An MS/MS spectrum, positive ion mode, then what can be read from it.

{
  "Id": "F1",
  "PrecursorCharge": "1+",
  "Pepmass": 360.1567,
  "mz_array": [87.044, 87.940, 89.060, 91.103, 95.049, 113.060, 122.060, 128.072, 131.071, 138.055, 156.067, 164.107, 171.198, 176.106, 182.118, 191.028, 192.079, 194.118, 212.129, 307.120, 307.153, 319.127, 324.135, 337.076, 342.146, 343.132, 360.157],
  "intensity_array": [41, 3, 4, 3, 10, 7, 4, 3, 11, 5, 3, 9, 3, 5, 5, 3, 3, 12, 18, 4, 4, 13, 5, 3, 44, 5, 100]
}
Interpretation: Neutral losses: H2O to 342.146, 2 H2O to 324.135. Small ions: 164.107 C10H14NO+, 138.055 C7H8NO2+, 131.071 C6H11O3+, 122.060 C7H8NO+, 113.060 C6H9O2+, 95.049 C6H7O+, 89.060 C4H9O2+, 87.044 C4H7O2+. Tentative formulas, best first: C21H23NNaO3+ (73% of fragment height). Retention time: 3.0 min.

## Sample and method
Source given for the study: environmental samples
Acquired on: Q Exactive
Study design: Dissolved organic matter was collected from the Eastern Tropical North Pacific oxygen minimum zone on cruises, plus Station M and GOSHIP samples. The design covers depth profiles, OMZ, oxycline and surface waters, and incubation experiments.
This injection: method: C18 reverse phase, Q Exactive, positive ESI; setting: oxycline; extract: solid phase extraction (PPL), methanol; material: dissolved organic matter from seawater (PPL extract)
Project: Lab ETNP 2017 and 2018
